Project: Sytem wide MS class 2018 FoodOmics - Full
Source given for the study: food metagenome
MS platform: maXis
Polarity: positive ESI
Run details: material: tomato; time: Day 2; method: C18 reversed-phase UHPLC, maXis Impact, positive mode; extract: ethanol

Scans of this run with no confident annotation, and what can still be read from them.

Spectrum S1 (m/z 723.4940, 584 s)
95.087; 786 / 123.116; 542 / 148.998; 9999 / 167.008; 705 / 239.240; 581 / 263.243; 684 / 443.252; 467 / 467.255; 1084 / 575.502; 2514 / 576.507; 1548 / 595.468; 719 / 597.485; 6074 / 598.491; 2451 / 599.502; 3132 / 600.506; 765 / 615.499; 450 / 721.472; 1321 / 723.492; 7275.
Tentatively CCCCCC=CCC=CCCCCCCCC(=O)OCC(COP(=O)(O)OCC)OC(=O)CCCCCCCCCCCCCCC or a related isomer (C39H73O8P, [M+Na]+).
Structure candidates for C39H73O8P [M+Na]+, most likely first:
  1-palmitoyl-2-linoleoyl-glycero-3-phosphoethanol, CCCCCC=CCC=CCCCCCCCC(=O)OC(COC(=O)CCCCCCCCCCCCCCC)COP(=O)(O)OCC, p=30%
  CCCCCC=CCC=CCCCCCCCC(=O)OCC(COP(=O)(O)OCC)OC(=O)CCCCCCCCCCCCCCC, p=20%
  CCCCCC=CCC=CCCCCCCCC(=O)OC(COC(=O)C(C)CCCCCCCCCCCCC)COP(=O)(O)OCC, p=4%
  none of these, p=46%
Peak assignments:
  m/z 723.492 C39H73NaO8P+ (precursor)
  m/z 599.502 C37H68NaO4+ (loss of C2H5O4P)
  m/z 467.255 C23H41NaO6P+
  m/z 443.252 C21H41NaO6P+
  m/z 239.240 C16H31O+
  m/z 167.008 C2H9NaO5P+
  m/z 148.998 C2H7NaO4P+
  m/z 95.087 C7H11+

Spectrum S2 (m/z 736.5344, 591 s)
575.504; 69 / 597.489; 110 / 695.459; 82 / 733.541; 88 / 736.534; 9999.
Probably HexCer 34:2;O3, C40H75NO9, as [M+Na]+.

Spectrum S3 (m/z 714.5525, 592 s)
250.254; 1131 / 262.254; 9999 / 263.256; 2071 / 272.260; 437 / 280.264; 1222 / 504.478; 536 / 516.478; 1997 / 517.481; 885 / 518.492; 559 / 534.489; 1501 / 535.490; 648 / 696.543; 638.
Tentatively the lipid HexCer 34:2;O3 (C40H75NO9, [M+H]+).
Peak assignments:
  m/z 696.543 C40H74NO8+ (loss of H2O)
  m/z 534.489 C34H64NO3+ (loss of C6H12O6)
  m/z 518.492 C34H64NO2+ (loss of C6H12O7)
  m/z 504.478 C33H62NO2+
  m/z 280.264 C18H34NO+
  m/z 272.260 C16H34NO2+
  m/z 262.254 C18H32N+
  m/z 250.254 C17H32N+

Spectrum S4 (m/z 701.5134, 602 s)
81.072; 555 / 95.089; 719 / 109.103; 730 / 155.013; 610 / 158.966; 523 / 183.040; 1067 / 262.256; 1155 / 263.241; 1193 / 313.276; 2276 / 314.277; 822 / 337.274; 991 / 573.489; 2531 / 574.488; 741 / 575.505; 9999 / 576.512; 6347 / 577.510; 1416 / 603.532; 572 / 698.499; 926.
Tentatively 1-palmitoyl-2-linoleoyl-glycero-3-phosphoethanol, CCCCCC=CCC=CCCCCCCCC(=O)OC(COC(=O)CCCCCCCCCCCCCCC)COP(=O)(O)OCC or a related isomer (C39H73O8P, [M+H]+).
Structure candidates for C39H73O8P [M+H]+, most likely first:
  1-palmitoyl-2-linoleoyl-glycero-3-phosphoethanol, CCCCCC=CCC=CCCCCCCCC(=O)OC(COC(=O)CCCCCCCCCCCCCCC)COP(=O)(O)OCC, p=55%
  CCCCCC=CCC=CCCCCCCCC(=O)OCC(COP(=O)(O)OCC)OC(=O)CCCCCCCCCCCCCCC, p=13%
  CCCCCC=CCC=CCCCCCCCC(=O)OC(COC(=O)C(C)CCCCCCCCCCCCC)COP(=O)(O)OCC, p=3%
  none of these, p=29%
Peak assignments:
  m/z 575.505 C37H67O4+ (loss of C2H7O4P)
  m/z 573.489 C37H65O4+ (loss of C2H9O4P)
  m/z 337.274 C21H37O3+
  m/z 313.276 C19H37O3+
  m/z 109.103 C8H13+

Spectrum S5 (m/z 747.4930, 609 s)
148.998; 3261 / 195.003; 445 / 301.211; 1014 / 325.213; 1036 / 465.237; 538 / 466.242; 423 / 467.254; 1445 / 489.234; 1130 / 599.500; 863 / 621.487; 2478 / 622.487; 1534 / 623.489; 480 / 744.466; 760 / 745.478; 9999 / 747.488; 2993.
Ion formula C41H73NaO8P+; adduct and structure open.

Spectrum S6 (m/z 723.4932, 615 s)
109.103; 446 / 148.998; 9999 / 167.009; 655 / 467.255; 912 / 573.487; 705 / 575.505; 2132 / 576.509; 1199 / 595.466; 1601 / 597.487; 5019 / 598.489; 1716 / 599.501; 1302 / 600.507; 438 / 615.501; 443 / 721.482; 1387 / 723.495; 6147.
Tentatively CCCCCC=CCC=CCCCCCCCC(=O)OCC(COP(=O)(O)OCC)OC(=O)CCCCCCCCCCCCCCC or a related isomer (C39H73O8P, [M+Na]+).
Structure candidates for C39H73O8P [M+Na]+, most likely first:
  1-palmitoyl-2-linoleoyl-glycero-3-phosphoethanol, CCCCCC=CCC=CCCCCCCCC(=O)OC(COC(=O)CCCCCCCCCCCCCCC)COP(=O)(O)OCC, p=30%
  CCCCCC=CCC=CCCCCCCCC(=O)OCC(COP(=O)(O)OCC)OC(=O)CCCCCCCCCCCCCCC, p=20%
  CCCCCC=CCC=CCCCCCCCC(=O)OC(COC(=O)C(C)CCCCCCCCCCCCC)COP(=O)(O)OCC, p=4%
  none of these, p=46%
Peak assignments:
  m/z 723.495 C39H73NaO8P+ (precursor)
  m/z 467.255 C23H41NaO6P+
  m/z 167.009 C2H9NaO5P+
  m/z 148.998 C2H7NaO4P+
  m/z 109.103 C8H13+

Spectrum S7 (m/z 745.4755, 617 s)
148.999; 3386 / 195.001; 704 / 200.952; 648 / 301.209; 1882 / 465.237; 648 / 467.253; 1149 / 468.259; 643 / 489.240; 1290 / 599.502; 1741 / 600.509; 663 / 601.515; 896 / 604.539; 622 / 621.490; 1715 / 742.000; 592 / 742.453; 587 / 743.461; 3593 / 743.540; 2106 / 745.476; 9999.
Likely formula C41H71O8P ([M+Na]+, ion C41H71NaO8P+). A better scan would help confirm this.
Structure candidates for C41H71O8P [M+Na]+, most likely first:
  CCC=CCC=CCC=CCCCCCCCC(=O)OC(COC(=O)CCCCCCCC=CCC=CCCCCC)COP(=O)(O)OCC, p=30%
  none of these, p=70%
Peak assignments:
  m/z 745.476 C41H71NaO8P+ (precursor)
  m/z 621.490 C39H66NaO4+ (loss of C2H5O4P)
  m/z 489.240 C25H39NaO6P+
  m/z 467.253 C23H41NaO6P+
  m/z 465.237 C23H39NaO6P+
  m/z 148.999 C2H7NaO4P+

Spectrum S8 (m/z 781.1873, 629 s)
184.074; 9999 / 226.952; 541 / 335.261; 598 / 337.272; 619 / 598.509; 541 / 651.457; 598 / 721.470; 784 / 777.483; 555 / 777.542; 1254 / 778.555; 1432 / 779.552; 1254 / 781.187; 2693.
Reads as siloxane background ion. A better scan would help confirm this.

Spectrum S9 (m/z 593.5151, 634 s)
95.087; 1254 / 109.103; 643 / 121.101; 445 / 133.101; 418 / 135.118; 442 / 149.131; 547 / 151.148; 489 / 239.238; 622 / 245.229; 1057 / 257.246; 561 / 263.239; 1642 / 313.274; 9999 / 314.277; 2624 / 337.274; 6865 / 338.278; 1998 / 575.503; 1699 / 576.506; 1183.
Best ion formula, uncertain: C37H69O5+.
Peak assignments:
  m/z 575.503 C37H67O4+ (loss of H2O)
  m/z 337.274 C21H37O3+
  m/z 313.274 C19H37O3+
  m/z 263.239 C18H31O+
  m/z 245.229 C18H29+
  m/z 239.238 C16H31O+
  m/z 151.148 C11H19+
  m/z 135.118 C10H15+
  m/z 133.101 C10H13+
  m/z 121.101 C9H13+
  m/z 109.103 C8H13+
  m/z 95.087 C7H11+

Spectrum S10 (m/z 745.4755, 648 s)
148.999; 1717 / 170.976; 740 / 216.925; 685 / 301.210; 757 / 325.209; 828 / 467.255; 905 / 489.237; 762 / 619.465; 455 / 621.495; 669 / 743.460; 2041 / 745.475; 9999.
Best ion formula, uncertain: C41H71NaO8P+. A better scan would help confirm this.
Structure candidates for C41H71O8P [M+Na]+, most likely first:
  CCC=CCC=CCC=CCCCCCCCC(=O)OC(COC(=O)CCCCCCCC=CCC=CCCCCC)COP(=O)(O)OCC, p=26%
  none of these, p=74%
Peak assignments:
  m/z 745.475 C41H71NaO8P+ (precursor)
  m/z 489.237 C25H39NaO6P+
  m/z 148.999 C2H7NaO4P+

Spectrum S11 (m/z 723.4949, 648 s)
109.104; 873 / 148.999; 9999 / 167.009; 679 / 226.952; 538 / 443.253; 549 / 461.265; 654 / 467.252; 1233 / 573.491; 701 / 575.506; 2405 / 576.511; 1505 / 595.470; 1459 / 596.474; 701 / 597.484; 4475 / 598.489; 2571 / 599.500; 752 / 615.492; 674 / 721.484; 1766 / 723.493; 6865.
Tentatively CCCCCC=CCC=CCCCCCCCC(=O)OCC(COP(=O)(O)OCC)OC(=O)CCCCCCCCCCCCCCC or a related isomer (C39H73O8P, [M+Na]+).
Structure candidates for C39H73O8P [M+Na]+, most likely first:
  1-palmitoyl-2-linoleoyl-glycero-3-phosphoethanol, CCCCCC=CCC=CCCCCCCCC(=O)OC(COC(=O)CCCCCCCCCCCCCCC)COP(=O)(O)OCC, p=30%
  CCCCCC=CCC=CCCCCCCCC(=O)OCC(COP(=O)(O)OCC)OC(=O)CCCCCCCCCCCCCCC, p=20%
  CCCCCC=CCC=CCCCCCCCC(=O)OC(COC(=O)C(C)CCCCCCCCCCCCC)COP(=O)(O)OCC, p=4%
  none of these, p=46%
Peak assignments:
  m/z 723.493 C39H73NaO8P+ (precursor)
  m/z 467.252 C23H41NaO6P+
  m/z 443.253 C21H41NaO6P+
  m/z 167.009 C2H9NaO5P+
  m/z 148.999 C2H7NaO4P+

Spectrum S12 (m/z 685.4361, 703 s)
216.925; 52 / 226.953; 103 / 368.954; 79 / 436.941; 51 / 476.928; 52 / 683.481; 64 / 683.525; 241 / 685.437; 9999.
Ion formula C42H63NaO4P+; adduct and structure open. This ion alone may not settle the call.

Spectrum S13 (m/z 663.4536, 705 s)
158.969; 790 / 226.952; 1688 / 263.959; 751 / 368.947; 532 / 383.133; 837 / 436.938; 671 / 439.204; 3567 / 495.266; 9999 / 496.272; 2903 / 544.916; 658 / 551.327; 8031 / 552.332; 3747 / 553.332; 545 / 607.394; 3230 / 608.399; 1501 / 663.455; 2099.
[M+H]+ of C42H63O4P, probably Tris(2,4-di-tert-butylphenyl)phosphate, CC(C)(C)c1ccc(OP(=O)(Oc2ccc(C(C)(C)C)cc2C(C)(C)C)Oc2ccc(C(C)(C)C)cc2C(C)(C)C)c(C(C)(C)C)c1.
Structure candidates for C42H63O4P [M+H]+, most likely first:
  Tris(2,4-di-tert-butylphenyl)phosphate, CC(C)(C)c1ccc(OP(=O)(Oc2ccc(C(C)(C)C)cc2C(C)(C)C)Oc2ccc(C(C)(C)C)cc2C(C)(C)C)c(C(C)(C)C)c1, p=82%
  none of these, p=18%
Peak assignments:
  m/z 663.455 C42H64O4P+ (precursor)
  m/z 607.394 C38H56O4P+ (loss of C4H8)
  m/z 551.327 C34H48O4P+ (loss of C8H16)
  m/z 495.266 C30H40O4P+ (loss of C12H24)
  m/z 439.204 C26H32O4P+

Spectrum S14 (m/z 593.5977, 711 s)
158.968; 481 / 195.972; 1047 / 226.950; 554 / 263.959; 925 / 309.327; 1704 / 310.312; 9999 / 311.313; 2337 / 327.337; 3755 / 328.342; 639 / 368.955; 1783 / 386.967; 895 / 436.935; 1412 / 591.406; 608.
Likely CCCCCCCCCCCCCCCCCC(=O)NCCNC(=O)CCCCCCCCCCCCCCCCC or a close isomer (C38H76N2O2, [M+H]+). Class: Fatty Acyls.
Structure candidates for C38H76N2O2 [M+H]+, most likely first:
  CCCCCCCCCCCCCCCCCC(=O)NCCNC(=O)CCCCCCCCCCCCCCCCC, p=74%
  none of these, p=26%
Peak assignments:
  m/z 327.337 C20H43N2O+
  m/z 310.312 C20H40NO+
  m/z 309.327 C20H41N2+

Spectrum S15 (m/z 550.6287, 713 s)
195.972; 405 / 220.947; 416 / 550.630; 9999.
Best ion formula, uncertain: C38H80N+. A better scan would help confirm this.
